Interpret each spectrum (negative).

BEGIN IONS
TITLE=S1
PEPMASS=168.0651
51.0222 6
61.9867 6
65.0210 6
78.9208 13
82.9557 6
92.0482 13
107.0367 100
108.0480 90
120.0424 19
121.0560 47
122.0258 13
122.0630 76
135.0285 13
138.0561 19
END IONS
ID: Best ion formula, uncertain: C8H10NO3-. This ion alone may not settle the call. RT = 1.5 min

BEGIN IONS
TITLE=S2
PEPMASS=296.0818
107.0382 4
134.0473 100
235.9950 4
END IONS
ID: [M-H]- of C11H15N5O3S; best candidate, uncertain: 5'-methylthioadenosine, CSCC1OC(n2cnc3c(N)ncnc32)C(O)C1O. Estimated probability 0.52. RT = 1.5 min.
Ranked candidates for C11H15N5O3S [M-H]-: 5'-methylthioadenosine, CSCC1OC(n2cnc3c(N)ncnc32)C(O)C1O, p=0.52; not listed, p=0.48
Peak assignments: 134.0473 C5H4N5- loss of C6H10O3S

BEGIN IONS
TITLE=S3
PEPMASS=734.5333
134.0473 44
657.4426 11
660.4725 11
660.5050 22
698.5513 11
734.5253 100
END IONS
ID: Best ion formula, uncertain: C40H77ClNO8-. This ion alone may not settle the call. Estimated probability 0.69. RT = 1.5 min.
Peak assignments: 734.5253 C40H77ClNO8- precursor; 698.5513 C40H76NO8- loss of HCl; 657.4426 C37H66ClO7- loss of C3H11NO; 134.0473 C4H8NO4-

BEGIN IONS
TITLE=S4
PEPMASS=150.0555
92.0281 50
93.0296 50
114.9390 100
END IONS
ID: Best ion formula, uncertain: C8H8NO2-. This scan alone may not settle the call. Some main peaks are unassigned, so the spectrum may be mixed. RT = 1.5 min

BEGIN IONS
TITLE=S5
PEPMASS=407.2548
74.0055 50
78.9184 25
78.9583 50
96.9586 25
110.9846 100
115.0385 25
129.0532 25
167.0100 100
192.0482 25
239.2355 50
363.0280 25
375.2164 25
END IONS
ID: C20H40O6P-; most likely C20H41O6P as [M-H]-. No structure assigned. Estimated probability 0.88. RT = 1.5 min.
Ranked candidates for C20H41O6P [M-H]-: CCCCCCCCCCCCCCC=COCC(O)COP(=O)(O)OC (in silico), p=0.17; not listed, p=0.83
Peak assignments: 239.2355 C16H31O- loss of C4H9O5P; 167.0100 C4H8O5P-; 115.0385 C5H7O3-; 110.9846 CH4O4P-; 78.9583 O3P-

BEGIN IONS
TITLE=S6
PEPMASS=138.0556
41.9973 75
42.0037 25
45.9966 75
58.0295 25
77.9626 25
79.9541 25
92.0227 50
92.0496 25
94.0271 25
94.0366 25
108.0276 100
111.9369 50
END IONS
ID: The ion is C7H8NO2-. This scan alone may not settle the call. Some main peaks are unassigned, so the spectrum may be mixed. The spectrum may be mixed. RT = 1.5 min

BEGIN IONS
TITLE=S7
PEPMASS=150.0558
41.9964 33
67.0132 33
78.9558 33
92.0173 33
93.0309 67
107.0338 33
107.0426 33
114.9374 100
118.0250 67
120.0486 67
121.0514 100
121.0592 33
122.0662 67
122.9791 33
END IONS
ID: Best ion formula, uncertain: C8H8NO2-. This scan alone may not settle the call. Some main peaks are unassigned, so the spectrum may be mixed. RT = 1.5 min

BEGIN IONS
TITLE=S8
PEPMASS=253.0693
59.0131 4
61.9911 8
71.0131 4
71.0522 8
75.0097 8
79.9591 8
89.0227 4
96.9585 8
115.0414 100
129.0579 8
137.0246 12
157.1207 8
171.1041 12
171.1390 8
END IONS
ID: By mass alone: 75.0097 C2H3O3-. Formula: undetermined. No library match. RT = 1.5 min

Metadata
Sample origin: Homo sapiens
Mass spectrometer: ABI Sciex 6600 TripleTOF
Strain: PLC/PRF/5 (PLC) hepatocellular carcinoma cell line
Material: Cultured cells
Genotype: circLARP2 knockout
Sample: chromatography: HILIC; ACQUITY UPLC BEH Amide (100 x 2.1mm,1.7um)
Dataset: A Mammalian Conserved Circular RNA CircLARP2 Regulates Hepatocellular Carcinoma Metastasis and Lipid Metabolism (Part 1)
